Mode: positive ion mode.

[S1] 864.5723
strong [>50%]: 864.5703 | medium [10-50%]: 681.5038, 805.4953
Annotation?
Tentative composition C46H84NNaO10P+. Class: Glycerophospholipids. Retention time: 257 s.
Peak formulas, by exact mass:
  805.4953: C43H75NaO10P+
  864.5703: C46H84NNaO10P+ precursor

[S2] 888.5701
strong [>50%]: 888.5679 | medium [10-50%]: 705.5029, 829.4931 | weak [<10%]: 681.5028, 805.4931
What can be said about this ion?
[M+Na]+ of C48H84NO10P; a weak lead is CCCCCCCCC=CCC=CC=CC(O)CCCC(=O)OCC(COP(=O)([O-])OCC[N+](C)(C)C)OC(=O)CCCCCCCCc1oc(CCCCC)c(C)c1C or something close to it. Class: Glycerophospholipids. Retention time: 257 s.
Peak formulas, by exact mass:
  805.4931: C43H75NaO10P+
  829.4931: C45H75NaO10P+
  888.5679: C48H84NNaO10P+ precursor
Ranked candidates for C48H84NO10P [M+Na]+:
  CCC=CCC(O)C=CC=CCCCCCCCC(=O)OCC(COP(=O)([O-])OCC[N+](C)(C)C)OC(=O)CCCCCCCCCCc1oc(CCCCC)c(C)c1C (11%)
  CCC=CCC(O)C=CC=CCCCCCCCC(=O)OC(COC(=O)CCCCCCCCCCc1oc(CCCCC)c(C)c1C)COP(=O)([O-])OCC[N+](C)(C)C (7%)
  CCCCCCCCC=CCC=CC=CC(O)CCCC(=O)OCC(COP(=O)([O-])OCC[N+](C)(C)C)OC(=O)CCCCCCCCc1oc(CCCCC)c(C)c1C (6%)
  CCCCCCCCC=CCC=CC=CC(O)CCCC(=O)OC(COC(=O)CCCCCCCCc1oc(CCCCC)c(C)c1C)COP(=O)([O-])OCC[N+](C)(C)C (6%)
  CCCCCCCCC=CCC=CC=CC(O)CCCC(=O)OC(COC(=O)CCCCCCCCCCc1oc(CCC)c(C)c1C)COP(=O)([O-])OCC[N+](C)(C)C (6%)
  something else (64%)

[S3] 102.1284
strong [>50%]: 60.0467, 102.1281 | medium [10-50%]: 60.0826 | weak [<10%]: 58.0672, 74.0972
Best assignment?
Tentative composition C6H16N+. Retention time: 260 s.

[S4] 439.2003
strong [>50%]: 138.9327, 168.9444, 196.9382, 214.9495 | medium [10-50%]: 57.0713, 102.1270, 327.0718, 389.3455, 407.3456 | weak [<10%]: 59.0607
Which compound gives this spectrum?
Small ions: 102.1270 C6H16N+, 59.0607 C2H7N2+. Retention time: 266 s.

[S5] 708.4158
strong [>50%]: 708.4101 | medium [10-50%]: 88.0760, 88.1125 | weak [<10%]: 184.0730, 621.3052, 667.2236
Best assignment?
Small ions: 88.1125 C5H14N+, 88.0760 C4H10NO+. Retention time: 275 s.

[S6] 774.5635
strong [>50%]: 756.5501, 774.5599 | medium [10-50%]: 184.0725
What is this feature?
Likely the lipid PC 34:2;O (C42H80NO9P, [M+H]+). Retention time: 278 s.
Peak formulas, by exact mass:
  184.0725: C5H15NO4P+
  756.5501: C42H79NO8P+
  774.5599: C42H81NO9P+ precursor

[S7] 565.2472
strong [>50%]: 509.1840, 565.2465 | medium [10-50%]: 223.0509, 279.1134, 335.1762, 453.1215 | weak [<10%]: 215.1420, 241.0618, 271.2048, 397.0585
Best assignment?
Tentative composition C29H43O7P2+. Retention time: 289 s.
Peak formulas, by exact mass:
  215.1420: C15H19O+
  223.0509: C11H12O3P+
  241.0618: C11H14O4P+
  271.2048: C19H27O+
  279.1134: C15H20O3P+
  397.0585: C17H19O7P2+
  453.1215: C21H27O7P2+
  509.1840: C25H35O7P2+
  565.2465: C29H43O7P2+ precursor

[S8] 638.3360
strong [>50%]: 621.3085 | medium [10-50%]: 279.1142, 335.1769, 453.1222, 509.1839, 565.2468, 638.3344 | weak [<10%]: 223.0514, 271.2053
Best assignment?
Tentative composition C33H54NO7P2+. Retention time: 290 s.
Peak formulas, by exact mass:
  223.0514: C11H12O3P+
  271.2053: C19H27O+
  453.1222: C21H27O7P2+
  509.1839: C25H35O7P2+
  565.2468: C29H43O7P2+
  621.3085: C33H51O7P2+
  638.3344: C33H54NO7P2+ precursor
Ranked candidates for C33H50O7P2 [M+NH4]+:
  CC(C)(C)c1ccc(OP2OCC3(CO2)COP(=O)(Oc2ccc(C(C)(C)C)cc2C(C)(C)C)OC3)c(C(C)(C)C)c1 (39%)
  something else (61%)

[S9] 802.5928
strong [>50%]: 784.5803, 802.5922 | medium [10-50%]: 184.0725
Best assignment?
A weak lead: PC 36:2;O, C44H84NO9P, [M+H]+. Retention time: 302 s.
Peak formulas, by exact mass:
  184.0725: C5H15NO4P+
  784.5803: C44H83NO8P+
  802.5922: C44H85NO9P+ precursor

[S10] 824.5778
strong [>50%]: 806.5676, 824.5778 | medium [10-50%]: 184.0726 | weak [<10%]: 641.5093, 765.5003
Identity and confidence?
A weak lead: PC 38:5;O, C46H82NO9P, [M+H]+. Retention time: 305 s.
Peak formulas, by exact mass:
  184.0726: C5H15NO4P+
  765.5003: C43H74O9P+
  806.5676: C46H81NO8P+
  824.5778: C46H83NO9P+ precursor

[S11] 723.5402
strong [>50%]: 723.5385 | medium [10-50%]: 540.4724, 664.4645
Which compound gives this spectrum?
A weak lead: SM 34:2;O2, C39H77N2O6P, [M+Na]+. Retention time: 318 s.
Peak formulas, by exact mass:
  664.4645: C36H68NNaO6P+
  723.5385: C39H77N2NaO6P+ precursor

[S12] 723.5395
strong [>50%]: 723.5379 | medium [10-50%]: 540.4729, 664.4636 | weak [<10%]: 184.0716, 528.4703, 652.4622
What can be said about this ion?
A weak lead: SM 34:2;O2, C39H77N2O6P, [M+Na]+. Retention time: 339 s.
Peak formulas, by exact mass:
  528.4703: C33H63NNaO2+
  652.4622: C35H68NNaO6P+
  664.4636: C36H68NNaO6P+
  723.5379: C39H77N2NaO6P+ precursor

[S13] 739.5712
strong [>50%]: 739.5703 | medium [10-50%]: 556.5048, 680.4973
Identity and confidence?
C40H81N2NaO6P+; most likely C40H81N2O6P as [M+Na]+. No structure assigned. Class: Sphingolipids. Retention time: 372 s.
Peak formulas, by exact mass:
  680.4973: C37H72NNaO6P+
  739.5703: C40H81N2NaO6P+ precursor

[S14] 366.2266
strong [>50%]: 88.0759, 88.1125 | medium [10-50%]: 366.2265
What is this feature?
Ranked ion formulas (unconfirmed): C20H32NO5+, score 0.74. If C20H32NO5+: main product ions: 88.1125 C5H14N+, 88.0759 C4H10NO+. Retention time: 468 s.

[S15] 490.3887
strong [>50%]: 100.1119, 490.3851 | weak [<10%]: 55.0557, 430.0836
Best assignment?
Tentative composition C30H52NO4+. Retention time: 481 s.
Peak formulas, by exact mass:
  100.1119: C6H14N+
  490.3851: C30H52NO4+ precursor

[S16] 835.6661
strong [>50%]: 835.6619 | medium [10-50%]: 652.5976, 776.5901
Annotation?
Likely the lipid SM 42:2;O2 (C47H93N2O6P, [M+Na]+). Retention time: 482 s.
Peak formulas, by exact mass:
  776.5901: C44H84NNaO6P+
  835.6619: C47H93N2NaO6P+ precursor

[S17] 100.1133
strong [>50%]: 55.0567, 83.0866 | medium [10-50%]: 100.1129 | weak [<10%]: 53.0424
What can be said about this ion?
Precursor loses NH3 to 83.0866, C2H7N to 55.0567. Retention time: 483 s.

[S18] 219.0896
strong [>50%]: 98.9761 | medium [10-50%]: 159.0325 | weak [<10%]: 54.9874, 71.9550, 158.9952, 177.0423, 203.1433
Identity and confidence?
Likely metal adduct ion. Retention time: 485 s.

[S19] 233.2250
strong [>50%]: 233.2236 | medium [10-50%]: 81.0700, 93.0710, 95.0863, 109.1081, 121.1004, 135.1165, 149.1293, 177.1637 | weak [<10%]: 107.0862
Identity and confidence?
Small ions: 135.1165 C10H15+, 121.1004 C9H13+, 81.0700 C6H9+. Retention time: 631 s.

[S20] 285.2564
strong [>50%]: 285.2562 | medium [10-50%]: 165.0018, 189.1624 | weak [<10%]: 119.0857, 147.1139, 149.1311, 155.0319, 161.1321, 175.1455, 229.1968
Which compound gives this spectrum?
Composition C21H33+; not identified further. A better scan would help confirm this. Retention time: 660 s.

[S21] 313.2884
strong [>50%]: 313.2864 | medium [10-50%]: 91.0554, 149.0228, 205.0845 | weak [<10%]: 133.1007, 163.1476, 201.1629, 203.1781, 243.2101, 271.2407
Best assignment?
Precursor loses C3H6 to 271.2407. Small ions: 163.1476 C12H19+, 133.1007 C10H13+. Retention time: 660 s.

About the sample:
Organism: Ovis aries
Run details: dose: medium; material: plasma; treatment: gestational BPA
Study: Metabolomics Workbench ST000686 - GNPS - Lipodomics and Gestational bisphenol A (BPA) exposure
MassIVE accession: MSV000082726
